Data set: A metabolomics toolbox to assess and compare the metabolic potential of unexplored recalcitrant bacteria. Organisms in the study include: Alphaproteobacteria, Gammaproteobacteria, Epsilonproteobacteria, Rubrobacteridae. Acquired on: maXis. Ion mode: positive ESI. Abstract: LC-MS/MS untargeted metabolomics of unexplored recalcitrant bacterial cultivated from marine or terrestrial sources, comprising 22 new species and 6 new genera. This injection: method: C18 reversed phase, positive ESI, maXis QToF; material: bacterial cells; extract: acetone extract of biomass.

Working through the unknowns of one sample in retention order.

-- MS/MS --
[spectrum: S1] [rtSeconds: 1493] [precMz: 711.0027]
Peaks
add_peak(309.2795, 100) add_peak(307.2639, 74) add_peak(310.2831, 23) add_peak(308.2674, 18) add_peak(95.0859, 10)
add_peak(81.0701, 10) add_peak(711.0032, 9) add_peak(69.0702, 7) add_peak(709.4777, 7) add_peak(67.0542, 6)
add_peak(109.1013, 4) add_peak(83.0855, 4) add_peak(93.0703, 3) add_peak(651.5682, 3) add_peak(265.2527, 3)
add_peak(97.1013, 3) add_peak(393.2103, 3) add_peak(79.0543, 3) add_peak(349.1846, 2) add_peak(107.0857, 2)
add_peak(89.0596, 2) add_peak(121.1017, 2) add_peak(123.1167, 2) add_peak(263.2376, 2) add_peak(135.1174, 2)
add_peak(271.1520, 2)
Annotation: Low-mass fragments fit 95.0859 C7H11+, 81.0701 C6H9+, 69.0702 C5H9+, 67.0542 C5H7+. No confident formula. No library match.

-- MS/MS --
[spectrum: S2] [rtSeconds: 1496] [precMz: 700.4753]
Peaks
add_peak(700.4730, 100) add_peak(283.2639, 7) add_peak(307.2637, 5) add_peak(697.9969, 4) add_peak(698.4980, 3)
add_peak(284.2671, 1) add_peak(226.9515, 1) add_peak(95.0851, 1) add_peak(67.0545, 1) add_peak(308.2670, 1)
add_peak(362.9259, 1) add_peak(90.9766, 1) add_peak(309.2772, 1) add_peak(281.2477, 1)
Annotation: Low-mass fragments fit 95.0851 C7H11+, 67.0545 C5H7+. No confident formula. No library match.

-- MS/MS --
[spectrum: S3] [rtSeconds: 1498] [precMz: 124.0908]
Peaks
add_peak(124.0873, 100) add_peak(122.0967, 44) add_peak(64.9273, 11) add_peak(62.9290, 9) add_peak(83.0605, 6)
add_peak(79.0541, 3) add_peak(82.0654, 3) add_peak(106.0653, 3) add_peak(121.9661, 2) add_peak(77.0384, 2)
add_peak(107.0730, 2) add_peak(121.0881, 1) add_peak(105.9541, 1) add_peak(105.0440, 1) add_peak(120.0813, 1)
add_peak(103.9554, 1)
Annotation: No confident formula. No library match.

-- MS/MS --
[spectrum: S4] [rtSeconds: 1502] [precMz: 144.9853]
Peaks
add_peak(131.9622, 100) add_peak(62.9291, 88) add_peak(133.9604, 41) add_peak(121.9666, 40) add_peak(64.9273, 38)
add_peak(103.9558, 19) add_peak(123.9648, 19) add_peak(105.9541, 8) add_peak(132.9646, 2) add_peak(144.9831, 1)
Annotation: Likely inorganic or metal-containing ion.

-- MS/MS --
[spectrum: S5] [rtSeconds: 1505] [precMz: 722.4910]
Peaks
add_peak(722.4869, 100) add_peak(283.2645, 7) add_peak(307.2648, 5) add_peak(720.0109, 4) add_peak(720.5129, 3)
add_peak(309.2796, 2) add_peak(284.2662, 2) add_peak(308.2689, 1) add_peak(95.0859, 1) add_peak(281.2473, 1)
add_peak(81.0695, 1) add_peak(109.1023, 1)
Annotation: Low-mass fragments fit 109.1023 C8H13+, 95.0859 C7H11+, 81.0695 C6H9+. No confident formula. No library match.

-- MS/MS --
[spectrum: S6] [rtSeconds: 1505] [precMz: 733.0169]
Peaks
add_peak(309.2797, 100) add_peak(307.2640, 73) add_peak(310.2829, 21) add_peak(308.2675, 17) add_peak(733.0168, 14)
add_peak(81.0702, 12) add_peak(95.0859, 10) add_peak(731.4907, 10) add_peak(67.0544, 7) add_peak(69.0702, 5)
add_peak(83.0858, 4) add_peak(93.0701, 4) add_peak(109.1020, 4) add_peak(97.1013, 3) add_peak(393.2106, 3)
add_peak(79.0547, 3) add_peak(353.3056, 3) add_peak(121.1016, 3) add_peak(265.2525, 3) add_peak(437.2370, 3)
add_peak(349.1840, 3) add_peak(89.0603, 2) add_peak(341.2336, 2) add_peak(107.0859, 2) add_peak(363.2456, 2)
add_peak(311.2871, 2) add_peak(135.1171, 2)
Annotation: Low-mass fragments fit 95.0859 C7H11+, 81.0702 C6H9+, 67.0544 C5H7+. No confident formula. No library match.

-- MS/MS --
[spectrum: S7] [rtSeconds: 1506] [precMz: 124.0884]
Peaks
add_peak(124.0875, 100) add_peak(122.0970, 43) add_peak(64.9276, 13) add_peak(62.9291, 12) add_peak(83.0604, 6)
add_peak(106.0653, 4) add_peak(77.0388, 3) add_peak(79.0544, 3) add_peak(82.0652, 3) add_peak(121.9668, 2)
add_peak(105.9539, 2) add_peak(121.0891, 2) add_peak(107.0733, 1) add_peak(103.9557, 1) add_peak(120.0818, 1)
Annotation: Low-mass fragments fit 83.0604 C4H7N2+, 82.0652 C5H8N+, 79.0544 C6H7+, 77.0388 C6H5+. No confident formula. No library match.

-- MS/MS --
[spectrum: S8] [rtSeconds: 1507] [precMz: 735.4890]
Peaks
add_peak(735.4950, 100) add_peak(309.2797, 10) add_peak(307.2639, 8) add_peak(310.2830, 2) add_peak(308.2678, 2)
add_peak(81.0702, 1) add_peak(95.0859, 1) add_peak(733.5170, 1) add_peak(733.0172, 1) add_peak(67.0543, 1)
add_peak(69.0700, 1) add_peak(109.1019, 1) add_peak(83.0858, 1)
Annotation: Low-mass fragments fit 109.1019 C8H13+, 95.0859 C7H11+, 83.0858 C6H11+, 81.0702 C6H9+, 69.0700 C5H9+, 67.0543 C5H7+. No confident formula. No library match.
